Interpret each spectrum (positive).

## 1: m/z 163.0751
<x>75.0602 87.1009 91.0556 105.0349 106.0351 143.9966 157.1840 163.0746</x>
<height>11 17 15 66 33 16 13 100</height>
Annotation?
The ion is C10H11O2+. A better scan would help confirm this. It comes off at 251 s.

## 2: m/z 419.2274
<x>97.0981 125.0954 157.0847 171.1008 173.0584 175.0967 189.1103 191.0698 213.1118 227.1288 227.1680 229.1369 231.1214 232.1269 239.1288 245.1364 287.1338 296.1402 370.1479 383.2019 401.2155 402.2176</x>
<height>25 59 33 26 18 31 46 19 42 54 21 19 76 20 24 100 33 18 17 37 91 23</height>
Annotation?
Ion formula probably C20H35O9+. A better scan would help confirm this. It comes off at 251 s.

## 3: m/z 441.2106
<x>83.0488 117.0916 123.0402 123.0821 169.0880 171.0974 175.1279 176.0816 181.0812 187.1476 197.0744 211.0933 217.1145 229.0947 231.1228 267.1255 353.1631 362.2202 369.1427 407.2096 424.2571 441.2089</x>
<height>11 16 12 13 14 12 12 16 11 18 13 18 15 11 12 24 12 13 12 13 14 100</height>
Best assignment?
Ion formula probably C20H34NaO9+. This ion alone may not settle the call. It comes off at 251 s.

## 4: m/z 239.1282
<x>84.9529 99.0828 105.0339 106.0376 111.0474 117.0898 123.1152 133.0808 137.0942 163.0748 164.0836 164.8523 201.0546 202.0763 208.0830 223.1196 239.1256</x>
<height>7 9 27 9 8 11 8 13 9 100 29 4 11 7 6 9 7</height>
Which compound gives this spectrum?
Ion C13H19O4+, likely [M+H]+ of C13H18O4; structure open. A better scan would help confirm this. It comes off at 252 s.
Chance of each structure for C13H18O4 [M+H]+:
17% 1-(2-hydroxypropoxy)propan-2-yl benzoate, CC(O)COCC(C)OC(=O)c1ccccc1
8% 1-(1-hydroxypropan-2-yloxy)propan-2-yl benzoate, CC(CO)OCC(C)OC(=O)c1ccccc1
8% 2-(2-hydroxypropoxy)propyl benzoate, CC(O)COC(C)COC(=O)c1ccccc1
5% 3-(3-hydroxypropoxy)propyl benzoate, O=C(OCCCOCCCO)c1ccccc1
4% 2-(1-hydroxypropan-2-yloxy)propyl benzoate, CC(CO)OC(C)COC(=O)c1ccccc1
58% other
Annotated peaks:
m/z 105.0339 C7H5O+
m/z 163.0748 C10H11O2+
m/z 164.0836 C10H12O2+•
m/z 239.1256 C13H19O4+ precursor

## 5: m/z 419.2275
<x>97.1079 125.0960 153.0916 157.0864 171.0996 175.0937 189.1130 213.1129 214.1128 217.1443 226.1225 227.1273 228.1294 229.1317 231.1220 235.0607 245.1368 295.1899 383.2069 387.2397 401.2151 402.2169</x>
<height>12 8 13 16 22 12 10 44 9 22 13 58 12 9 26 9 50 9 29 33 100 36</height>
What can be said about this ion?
The ion is C20H35O9+. It comes off at 254 s.

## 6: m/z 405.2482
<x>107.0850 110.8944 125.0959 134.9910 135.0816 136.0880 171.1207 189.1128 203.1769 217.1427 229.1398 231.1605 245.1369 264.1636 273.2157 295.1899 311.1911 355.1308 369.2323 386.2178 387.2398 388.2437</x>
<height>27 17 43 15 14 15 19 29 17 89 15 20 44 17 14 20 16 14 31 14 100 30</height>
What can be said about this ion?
Ion formula probably C20H37O8+. It comes off at 256 s.

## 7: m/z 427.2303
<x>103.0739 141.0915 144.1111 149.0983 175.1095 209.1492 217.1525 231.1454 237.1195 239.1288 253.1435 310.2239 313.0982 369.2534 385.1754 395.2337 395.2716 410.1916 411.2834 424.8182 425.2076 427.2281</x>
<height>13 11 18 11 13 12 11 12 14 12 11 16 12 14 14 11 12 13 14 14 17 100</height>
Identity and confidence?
Ion formula probably C20H36NaO8+. This ion alone may not settle the call. It comes off at 256 s.

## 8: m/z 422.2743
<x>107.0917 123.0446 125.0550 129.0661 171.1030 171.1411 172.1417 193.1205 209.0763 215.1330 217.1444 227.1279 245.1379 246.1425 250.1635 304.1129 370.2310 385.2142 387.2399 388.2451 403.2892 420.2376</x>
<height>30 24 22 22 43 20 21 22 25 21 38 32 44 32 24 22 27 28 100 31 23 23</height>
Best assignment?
Ion formula probably C20H40NO8+. A better scan would help confirm this. It comes off at 259 s.

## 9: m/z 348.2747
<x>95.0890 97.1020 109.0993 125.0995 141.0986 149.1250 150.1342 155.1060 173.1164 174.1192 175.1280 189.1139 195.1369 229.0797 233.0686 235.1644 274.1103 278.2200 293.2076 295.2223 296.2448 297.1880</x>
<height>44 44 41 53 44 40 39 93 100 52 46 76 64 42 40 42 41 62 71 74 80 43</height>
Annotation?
Ion formula probably C18H38NO5+. Some main peaks are unassigned, so the spectrum may be mixed. It comes off at 259 s.

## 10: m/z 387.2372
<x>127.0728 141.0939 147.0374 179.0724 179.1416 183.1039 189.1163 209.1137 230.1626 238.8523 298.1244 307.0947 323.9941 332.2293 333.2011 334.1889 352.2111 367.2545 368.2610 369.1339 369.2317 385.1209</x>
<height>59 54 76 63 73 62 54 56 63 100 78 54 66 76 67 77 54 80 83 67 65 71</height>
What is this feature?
Ion formula probably C20H35O7+. A better scan would help confirm this. Some main peaks are unassigned, so the spectrum may be mixed. It comes off at 259 s.

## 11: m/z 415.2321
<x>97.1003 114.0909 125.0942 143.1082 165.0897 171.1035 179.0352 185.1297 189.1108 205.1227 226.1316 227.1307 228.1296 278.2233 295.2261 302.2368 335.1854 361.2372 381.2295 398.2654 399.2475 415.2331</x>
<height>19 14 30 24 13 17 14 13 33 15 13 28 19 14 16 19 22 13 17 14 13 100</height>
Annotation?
Ion formula probably C21H35O8+. A better scan would help confirm this. It comes off at 268 s.

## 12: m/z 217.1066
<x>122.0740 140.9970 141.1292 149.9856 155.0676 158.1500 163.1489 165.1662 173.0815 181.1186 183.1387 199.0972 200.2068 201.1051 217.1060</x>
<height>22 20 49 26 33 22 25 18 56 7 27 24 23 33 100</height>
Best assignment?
Ion formula probably C10H17O5+. This ion alone may not settle the call. Some main peaks are unassigned, so the spectrum may be mixed. It comes off at 270 s.

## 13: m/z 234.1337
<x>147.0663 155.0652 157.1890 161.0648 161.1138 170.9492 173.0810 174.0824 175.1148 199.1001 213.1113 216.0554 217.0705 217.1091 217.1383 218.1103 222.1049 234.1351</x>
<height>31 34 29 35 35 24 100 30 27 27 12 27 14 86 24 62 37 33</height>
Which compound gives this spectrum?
Ion formula probably C10H20NO5+. Some main peaks are unassigned, so the spectrum may be mixed. It comes off at 273 s.

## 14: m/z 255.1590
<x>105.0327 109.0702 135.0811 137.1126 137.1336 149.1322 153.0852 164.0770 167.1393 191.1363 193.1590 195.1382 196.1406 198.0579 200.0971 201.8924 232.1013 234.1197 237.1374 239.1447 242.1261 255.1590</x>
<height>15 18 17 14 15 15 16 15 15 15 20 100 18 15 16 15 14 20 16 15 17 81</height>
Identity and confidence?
Ion formula probably C14H23O4+. It comes off at 280 s.

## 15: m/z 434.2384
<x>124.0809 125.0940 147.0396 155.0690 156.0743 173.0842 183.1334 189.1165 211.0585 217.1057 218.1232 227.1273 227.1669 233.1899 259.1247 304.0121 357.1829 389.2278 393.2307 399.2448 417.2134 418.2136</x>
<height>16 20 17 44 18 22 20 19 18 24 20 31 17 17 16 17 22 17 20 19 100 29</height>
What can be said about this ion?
The ion is C20H36NO9+. A better scan would help confirm this. It comes off at 284 s.

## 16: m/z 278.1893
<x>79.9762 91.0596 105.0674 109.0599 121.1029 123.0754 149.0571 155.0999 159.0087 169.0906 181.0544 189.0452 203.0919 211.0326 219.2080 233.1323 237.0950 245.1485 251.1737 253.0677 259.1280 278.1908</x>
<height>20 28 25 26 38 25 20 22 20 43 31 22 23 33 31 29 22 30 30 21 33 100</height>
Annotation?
Ion formula probably C20H24N+. A better scan would help confirm this. Some main peaks are unassigned, so the spectrum may be mixed. It comes off at 285 s.

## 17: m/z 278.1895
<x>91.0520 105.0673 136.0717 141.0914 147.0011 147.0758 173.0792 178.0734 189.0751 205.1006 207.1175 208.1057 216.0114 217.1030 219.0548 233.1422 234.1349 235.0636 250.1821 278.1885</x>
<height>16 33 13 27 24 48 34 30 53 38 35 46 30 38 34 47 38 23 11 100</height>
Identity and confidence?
Unknown. It comes off at 289 s.

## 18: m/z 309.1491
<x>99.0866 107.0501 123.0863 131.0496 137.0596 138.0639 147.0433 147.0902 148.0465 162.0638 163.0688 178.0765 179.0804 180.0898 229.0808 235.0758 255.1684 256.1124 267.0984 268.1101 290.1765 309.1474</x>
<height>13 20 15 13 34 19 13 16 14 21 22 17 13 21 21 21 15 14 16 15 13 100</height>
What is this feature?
Ion formula probably C20H21O3+. Some main peaks are unassigned, so the spectrum may be mixed. It comes off at 297 s.

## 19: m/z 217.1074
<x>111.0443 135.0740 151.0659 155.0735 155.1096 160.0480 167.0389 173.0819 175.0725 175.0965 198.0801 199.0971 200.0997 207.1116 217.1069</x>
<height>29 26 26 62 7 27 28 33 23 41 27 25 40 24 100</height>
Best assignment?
Ion formula probably C10H17O5+. Possibly formed in the source. Some main peaks are unassigned, so the spectrum may be mixed. It comes off at 297 s.

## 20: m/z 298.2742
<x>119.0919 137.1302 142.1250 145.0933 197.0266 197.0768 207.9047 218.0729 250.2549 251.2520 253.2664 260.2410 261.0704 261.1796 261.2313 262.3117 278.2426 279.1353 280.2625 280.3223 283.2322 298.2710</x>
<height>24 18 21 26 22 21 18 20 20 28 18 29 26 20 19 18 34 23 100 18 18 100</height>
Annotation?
Mass differences fit H2O to 280.2625. It comes off at 300 s.

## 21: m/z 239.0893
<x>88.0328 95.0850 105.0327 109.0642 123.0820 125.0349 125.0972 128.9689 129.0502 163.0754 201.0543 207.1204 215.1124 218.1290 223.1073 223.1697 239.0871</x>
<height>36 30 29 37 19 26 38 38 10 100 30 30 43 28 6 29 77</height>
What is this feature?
Fragments with one fitting formula: 95.0850 C7H11+. It comes off at 307 s.

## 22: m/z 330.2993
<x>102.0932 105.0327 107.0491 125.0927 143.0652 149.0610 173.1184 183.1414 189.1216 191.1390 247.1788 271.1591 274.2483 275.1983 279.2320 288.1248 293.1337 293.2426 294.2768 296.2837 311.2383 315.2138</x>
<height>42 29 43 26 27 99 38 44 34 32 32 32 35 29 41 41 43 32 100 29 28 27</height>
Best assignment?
Ion formula probably C19H40NO3+. A better scan would help confirm this. Some main peaks are unassigned, so the spectrum may be mixed. It comes off at 312 s.

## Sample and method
Sample origin: Homo sapiens
MS platform: maXis
Method: C18 reverse phase, ESI positive, maXis
Material: skin swab
Extract: ethanol-water (1:1)
Clinical group: psoriasis
Study: Metabolites of psoriasis vs healthy skin Pilot study
